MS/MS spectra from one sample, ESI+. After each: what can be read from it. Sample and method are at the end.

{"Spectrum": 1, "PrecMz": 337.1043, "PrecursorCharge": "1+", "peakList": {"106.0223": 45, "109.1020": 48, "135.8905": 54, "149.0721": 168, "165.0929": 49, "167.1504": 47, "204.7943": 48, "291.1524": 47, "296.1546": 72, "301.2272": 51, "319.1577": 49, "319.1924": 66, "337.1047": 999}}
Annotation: The ion is C18H18NaO5+. Another ion of the same compound would help confirm this. Retention time: 245 s.

{"Spectrum": 2, "PrecMz": 258.2057, "PrecursorCharge": "1+", "peakList": {"81.0712": 128, "95.0866": [64, "C7H11+"], "97.1023": [90, "C7H13+"], "102.0217": 52, "107.0863": [54, "C8H11+"], "113.0598": [447, "C6H9O2+"], "135.1181": [65, "C10H15+"], "172.9547": 88, "194.1916": [160, "C13H24N+ loss of CH2O2 + H2O"], "207.1740": 55, "222.1868": [75, "C14H24NO+ loss of 2 H2O"], "240.1956": [999, "C14H26NO2+ loss of H2O"], "241.2022": 233}}
Annotation: Ion C14H28NO3+, likely [M+H]+ of C14H27NO3; structure open. (p = 0.87). Retention time: 246 s.
Chance of each structure for C14H27NO3 [M+H]+: 0.20 CC1NC(CCCCCCCC(=O)O)CCC1O; 0.80 not listed

{"Spectrum": 3, "PrecMz": 215.1640, "PrecursorCharge": "1+", "peakList": {"81.0704": [479, "C6H9+"], "83.0868": 311, "84.9608": 353, "95.0859": [999, "C7H11+"], "97.0658": [203, "C6H9O+"], "109.1025": 244, "119.0868": [286, "C9H11+ loss of C3H12O3"], "133.1027": 261, "135.1180": [264, "C10H15+ loss of C2H8O3"], "157.0275": 360, "161.1322": [828, "C12H17+ loss of 3 H2O"], "176.9401": 312, "179.1433": [434, "C12H19O+ loss of 2 H2O"], "197.1552": 219}}
Annotation: Ion C12H23O3+, likely [M+H]+ of C12H22O3; structure open. This scan alone may not settle the call. (p = 0.83). Retention time: 246 s.

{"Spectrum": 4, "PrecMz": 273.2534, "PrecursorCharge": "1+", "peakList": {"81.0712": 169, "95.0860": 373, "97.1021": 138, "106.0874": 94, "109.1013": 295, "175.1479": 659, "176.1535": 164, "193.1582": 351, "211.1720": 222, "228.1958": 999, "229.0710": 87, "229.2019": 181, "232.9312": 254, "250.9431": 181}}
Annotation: Best ion formula, uncertain: C15H33N2O2+. This scan alone may not settle the call. Retention time: 246 s.

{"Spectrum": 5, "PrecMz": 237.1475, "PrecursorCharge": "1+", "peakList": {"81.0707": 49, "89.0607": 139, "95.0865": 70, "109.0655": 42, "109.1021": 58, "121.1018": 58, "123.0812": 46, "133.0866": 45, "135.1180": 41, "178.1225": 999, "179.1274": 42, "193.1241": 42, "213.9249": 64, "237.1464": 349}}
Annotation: The ion is C14H21O3+. This scan alone may not settle the call. Much of the strong signal is not assigned to this ion. Retention time: 248 s.

{"Spectrum": 6, "PrecMz": 436.3422, "PrecursorCharge": "1+", "peakList": {"149.0233": [999, "C8H5O3+"], "150.0280": 104, "167.0357": 186, "168.0379": 40, "235.1818": 35, "260.1608": 29, "371.8180": 34}}
Annotation: The ion is C26H46NO4+. Class: Benzene and substituted derivatives. This scan alone may not settle the call. (p = 0.92). Retention time: 250 s.
Chance of each structure for C26H42O4 [M+NH4]+: 0.24 Dinonyl phthalate, CCCCCCCCCOC(=O)c1ccccc1C(=O)OCCCCCCCCC; 0.07 2-octadecoxycarbonylbenzoic acid, CCCCCCCCCCCCCCCCCCOC(=O)c1ccccc1C(=O)O; 0.04 Octyl decyl phthalate, CCCCCCCCCCOC(=O)c1ccccc1C(=O)OCCCCCCCC; 0.03 bis(2-ethylheptyl) benzene-1,2-dicarboxylate, CCCCCC(CC)COC(=O)c1ccccc1C(=O)OCC(CC)CCCCC; 0.03 2-(11-methylheptadecoxycarbonyl)benzoic acid, CCCCCCC(C)CCCCCCCCCCOC(=O)c1ccccc1C(=O)O; 0.59 not listed

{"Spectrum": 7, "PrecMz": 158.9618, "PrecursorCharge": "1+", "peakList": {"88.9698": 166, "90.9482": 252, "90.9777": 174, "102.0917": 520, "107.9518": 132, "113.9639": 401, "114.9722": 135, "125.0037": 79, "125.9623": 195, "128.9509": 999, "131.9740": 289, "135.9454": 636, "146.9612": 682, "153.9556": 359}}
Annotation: Reads as inorganic or metal-containing ion. (p = 0.80). Retention time: 251 s.

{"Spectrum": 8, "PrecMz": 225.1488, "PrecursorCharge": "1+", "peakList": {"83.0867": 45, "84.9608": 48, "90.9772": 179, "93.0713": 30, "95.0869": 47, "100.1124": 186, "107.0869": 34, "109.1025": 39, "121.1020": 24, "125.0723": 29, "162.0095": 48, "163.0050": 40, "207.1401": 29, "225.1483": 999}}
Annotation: The ion is C13H21O3+. This scan alone may not settle the call. Retention time: 252 s.

{"Spectrum": 9, "PrecMz": 255.1590, "PrecursorCharge": "1+", "peakList": {"84.9604": 49, "95.0860": [55, "C7H11+"], "109.1015": [165, "C8H13+"], "137.0961": [60, "C9H13O+"], "139.0754": [149, "C8H11O2+"], "149.1324": [95, "C11H17+"], "151.1479": [110, "C11H19+"], "167.1429": [79, "C11H19O+ loss of C3H4O3"], "176.9382": 46, "195.1378": [999, "C12H19O2+ loss of C2H4O2"], "196.1413": 168, "232.9280": 95, "250.9380": 67, "255.1592": [98, "C14H23O4+ (precursor)"]}}
Annotation: Ion C14H23O4+, likely [M+H]+ of C14H22O4; structure open. (p = 0.89). Retention time: 252 s.

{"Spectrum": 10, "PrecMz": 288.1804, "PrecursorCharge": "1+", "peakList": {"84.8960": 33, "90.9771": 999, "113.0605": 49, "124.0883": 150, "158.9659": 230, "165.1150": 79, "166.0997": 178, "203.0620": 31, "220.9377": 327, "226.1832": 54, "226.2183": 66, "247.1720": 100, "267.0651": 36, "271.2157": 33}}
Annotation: Best ion formula, uncertain: C14H26NO5+. This scan alone may not settle the call. Much of the strong signal is not assigned to this ion. Retention time: 253 s.

{"Spectrum": 11, "PrecMz": 272.1856, "PrecursorCharge": "1+", "peakList": {"95.0870": 37, "109.1027": 69, "137.0978": 38, "139.0769": 49, "149.1342": 58, "151.1501": 45, "167.1453": 40, "175.1501": 33, "193.1610": 48, "195.1378": [999, "C12H19O2+ loss of C2H7NO2"], "196.1414": 179, "228.1959": [60, "C13H26NO2+ loss of CO2"], "255.1588": [620, "C14H23O4+ loss of NH3"], "256.1627": 143}}
Annotation: Ion C14H26NO4+, likely [M+NH4]+ of C14H22O4; structure open. This scan alone may not settle the call. (p = 0.90). Retention time: 254 s.

{"Spectrum": 12, "PrecMz": 239.1650, "PrecursorCharge": "1+", "peakList": {"81.0705": [75, "C6H9+"], "89.0601": 81, "95.0860": [122, "C7H11+"], "107.0870": 48, "109.0288": [133, "C6H5O2+"], "109.1027": 56, "121.1025": 53, "123.0819": 36, "127.0390": [999, "C6H7O3+"], "128.0424": 80, "133.0872": 44, "195.1228": 75, "239.1672": [59, "C14H23O3+ (precursor)"]}}
Annotation: Best ion formula, uncertain: C14H23O3+. (p = 0.84). Retention time: 255 s.

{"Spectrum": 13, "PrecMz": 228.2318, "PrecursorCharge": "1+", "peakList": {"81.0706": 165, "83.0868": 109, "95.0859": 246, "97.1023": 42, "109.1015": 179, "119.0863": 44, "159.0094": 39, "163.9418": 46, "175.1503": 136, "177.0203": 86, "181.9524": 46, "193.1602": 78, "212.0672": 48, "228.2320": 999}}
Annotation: Best ion formula, uncertain: C14H30NO+. Retention time: 256 s.

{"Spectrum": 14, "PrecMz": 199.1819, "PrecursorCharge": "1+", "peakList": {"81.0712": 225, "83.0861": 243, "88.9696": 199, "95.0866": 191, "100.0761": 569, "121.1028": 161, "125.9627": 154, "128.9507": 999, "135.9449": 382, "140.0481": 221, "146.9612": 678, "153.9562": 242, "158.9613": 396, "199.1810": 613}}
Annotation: Small ions: 100.0761 C5H10NO+, 83.0861 C6H11+. Retention time: 256 s.

{"Spectrum": 15, "PrecMz": 343.2960, "PrecursorCharge": "1+", "peakList": {"183.1744": 28, "240.2319": [999, "C15H30NO+"], "241.2352": 210, "298.1068": 299, "299.1100": 44, "316.1176": 121, "317.1211": 23}}
Annotation: The ion is C19H39N2O3+. This scan alone may not settle the call. (p = 0.93). Retention time: 257 s.

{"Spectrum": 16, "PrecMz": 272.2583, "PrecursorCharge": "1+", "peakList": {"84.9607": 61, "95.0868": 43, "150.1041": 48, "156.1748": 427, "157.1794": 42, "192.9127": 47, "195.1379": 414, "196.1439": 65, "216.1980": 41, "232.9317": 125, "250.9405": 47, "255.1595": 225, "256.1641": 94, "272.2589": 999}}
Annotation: Ion C16H34NO2+, likely [M+H]+ of C16H33NO2; structure open. Retention time: 257 s.

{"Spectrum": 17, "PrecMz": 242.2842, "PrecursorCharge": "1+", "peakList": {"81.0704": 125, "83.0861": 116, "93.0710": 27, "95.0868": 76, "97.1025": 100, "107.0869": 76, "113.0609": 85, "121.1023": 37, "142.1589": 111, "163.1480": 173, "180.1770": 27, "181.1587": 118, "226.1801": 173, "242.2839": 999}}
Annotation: The ion is C16H36N+. This scan alone may not settle the call. Retention time: 258 s.

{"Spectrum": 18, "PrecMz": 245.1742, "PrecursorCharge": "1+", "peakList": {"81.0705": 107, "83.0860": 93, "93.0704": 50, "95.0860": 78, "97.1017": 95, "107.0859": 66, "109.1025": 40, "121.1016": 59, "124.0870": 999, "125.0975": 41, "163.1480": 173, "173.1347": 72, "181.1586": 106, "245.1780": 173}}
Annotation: The ion is C13H25O4+. Retention time: 259 s.

{"Spectrum": 19, "PrecMz": 253.1431, "PrecursorCharge": "1+", "peakList": {"81.0710": [38, "C6H9+"], "83.0866": [37, "C6H11+"], "93.0707": [28, "C7H9+"], "95.0860": [126, "C7H11+"], "107.0864": [40, "C8H11+"], "109.1026": 78, "121.1024": [74, "C9H13+"], "137.0976": 29, "149.0977": 30, "149.1340": 23, "195.1377": [167, "C12H19O2+ loss of C2H2O2"], "207.1392": [25, "C13H19O2+ loss of CH2O2"], "235.1713": 37, "253.1431": [999, "C14H21O4+ (precursor)"]}}
Annotation: Ion C14H21O4+, likely [M+H]+ of C14H20O4; structure open. This scan alone may not settle the call. (p = 0.72). Retention time: 259 s.
Chance of each structure for C14H20O4 [M+H]+: 0.07 ethyl 7-(3,5-dioxocyclopenten-1-yl)heptanoate, CCOC(=O)CCCCCCC1=CC(=O)CC1=O; 0.07 CCOC(=O)CCCCCCC1C(=O)C=CC1=O (in silico); 0.86 not listed

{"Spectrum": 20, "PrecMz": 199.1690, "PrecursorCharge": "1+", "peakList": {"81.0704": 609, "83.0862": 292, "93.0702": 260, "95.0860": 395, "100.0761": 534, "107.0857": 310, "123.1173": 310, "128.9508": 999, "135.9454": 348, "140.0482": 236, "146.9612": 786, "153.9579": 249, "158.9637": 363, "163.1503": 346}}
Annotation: Ion C12H23O2+, likely [M+H]+ of C12H22O2; structure open. Retention time: 260 s.

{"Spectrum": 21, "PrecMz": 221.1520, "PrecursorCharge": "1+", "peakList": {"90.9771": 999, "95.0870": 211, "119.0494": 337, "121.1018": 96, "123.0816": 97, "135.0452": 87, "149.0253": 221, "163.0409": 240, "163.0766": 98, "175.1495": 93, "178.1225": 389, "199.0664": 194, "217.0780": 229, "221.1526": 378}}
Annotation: Best ion formula, uncertain: C12H22NaO2+. Another ion of the same compound would help confirm this. Much of the strong signal is not assigned to this ion. Retention time: 260 s.

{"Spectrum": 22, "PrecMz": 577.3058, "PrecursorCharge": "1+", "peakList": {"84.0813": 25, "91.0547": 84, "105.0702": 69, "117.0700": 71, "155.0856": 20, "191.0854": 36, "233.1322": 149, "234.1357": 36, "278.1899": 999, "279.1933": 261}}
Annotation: Small ions: 117.0700 C9H9+, 105.0702 C8H9+, 91.0547 C7H7+. Retention time: 261 s.

{"Spectrum": 23, "PrecMz": 345.1800, "PrecursorCharge": "1+", "peakList": {"268.0965": [999, "C16H14NO3+ loss of C3H11NO"], "269.0998": 208, "286.1070": 476, "287.1106": 116, "298.1078": 58, "299.1103": 32, "300.1225": 109, "301.1317": 28, "316.1173": 28}}
Annotation: Best ion formula, uncertain: C19H25N2O4+. (p = 0.77). Retention time: 261 s.
Chance of each structure for C19H21NO4 [M+NH4]+: 0.12 CCCOC(=O)c1cccc(N2C(=O)C3C4CCC(C4)C3C2=O)c1; 0.08 CC(C)OC(=O)c1cccc(N2C(=O)C3C4CCC(C4)C3C2=O)c1; 0.04 CC(C)OC(=O)c1cc2cc3c4c(c2oc1=O)CCCN4CCC3; 0.76 not listed

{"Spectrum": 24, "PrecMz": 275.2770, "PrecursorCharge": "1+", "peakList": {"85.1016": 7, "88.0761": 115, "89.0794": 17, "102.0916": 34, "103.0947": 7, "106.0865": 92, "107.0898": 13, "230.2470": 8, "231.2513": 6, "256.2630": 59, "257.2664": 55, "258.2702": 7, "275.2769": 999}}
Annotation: The ion is C16H36NO2+. The selected precursor is its M+1 isotope peak. (p = 0.91). Retention time: 262 s.

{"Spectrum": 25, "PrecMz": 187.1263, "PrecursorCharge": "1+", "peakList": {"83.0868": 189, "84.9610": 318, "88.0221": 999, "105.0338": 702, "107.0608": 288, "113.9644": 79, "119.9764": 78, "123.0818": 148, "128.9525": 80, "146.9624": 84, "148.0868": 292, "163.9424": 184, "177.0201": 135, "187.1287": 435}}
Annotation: Best ion formula, uncertain: C9H19N2S+. Retention time: 264 s.

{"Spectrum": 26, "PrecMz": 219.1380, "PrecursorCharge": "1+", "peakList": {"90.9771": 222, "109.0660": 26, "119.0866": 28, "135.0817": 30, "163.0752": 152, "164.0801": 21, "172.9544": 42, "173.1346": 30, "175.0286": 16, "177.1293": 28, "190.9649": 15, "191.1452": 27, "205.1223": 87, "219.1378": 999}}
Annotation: The ion is C14H19O2+. This scan alone may not settle the call. Retention time: 266 s.

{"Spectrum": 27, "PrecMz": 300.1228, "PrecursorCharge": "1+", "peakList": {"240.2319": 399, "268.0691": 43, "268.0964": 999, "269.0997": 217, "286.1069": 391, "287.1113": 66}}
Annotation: The ion is C17H18NO4+. Retention time: 266 s.

{"Spectrum": 28, "PrecMz": 252.1231, "PrecursorCharge": "1+", "peakList": {"81.0708": [73, "C6H9+"], "95.0864": [65, "C7H11+"], "99.9882": 30, "107.0865": 25, "109.1023": [37, "C8H13+"], "121.1021": 26, "123.1179": 28, "136.0087": 26, "137.0036": 28, "196.0603": [800, "C9H10NO4+ loss of C4H8"], "197.0653": 40, "224.0914": [876, "C11H14NO4+ loss of C2H4"], "225.0953": 133, "252.1227": [999, "C13H18NO4+ (precursor)"]}}
Annotation: [M+H]+ of C13H17NO4, probably CCOC(=O)c1cc(C(=O)OCC)c(C)nc1C. (p = 0.71). Retention time: 267 s.
Chance of each structure for C13H17NO4 [M+H]+: 0.71 CCOC(=O)c1cc(C(=O)OCC)c(C)nc1C; 0.08 diethyl 2-ethylpyridine-3,5-dicarboxylate, CCOC(=O)c1cnc(CC)c(C(=O)OCC)c1; 0.21 not listed

{"Spectrum": 29, "PrecMz": 290.2689, "PrecursorCharge": "1+", "peakList": {"86.0605": 12, "88.0762": [63, "C4H10NO+"], "118.0864": [32, "C5H12NO2+"], "122.0813": [81, "C4H12NO3+"], "242.2475": [359, "C15H32NO+ loss of CH4O2"], "243.2509": 70, "272.2577": 21, "290.2686": [999, "C16H36NO3+ (precursor)"]}}
Annotation: Ion C16H36NO3+, likely [M+H]+ of C16H35NO3; structure open. (p = 0.81). Retention time: 267 s.
Chance of each structure for C16H35NO3 [M+H]+: 0.46 N,N-bis(2-hydroxyethyl)dodecan-1-amine oxide, CCCCCCCCCCCC[N+]([O-])(CCO)CCO; 0.54 not listed

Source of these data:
MS platform: Orbitrap (Q-Exactive)
Study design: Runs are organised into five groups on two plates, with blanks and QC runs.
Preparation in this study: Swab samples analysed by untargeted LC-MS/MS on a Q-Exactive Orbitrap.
Sample: run type: pooled QC
Accession: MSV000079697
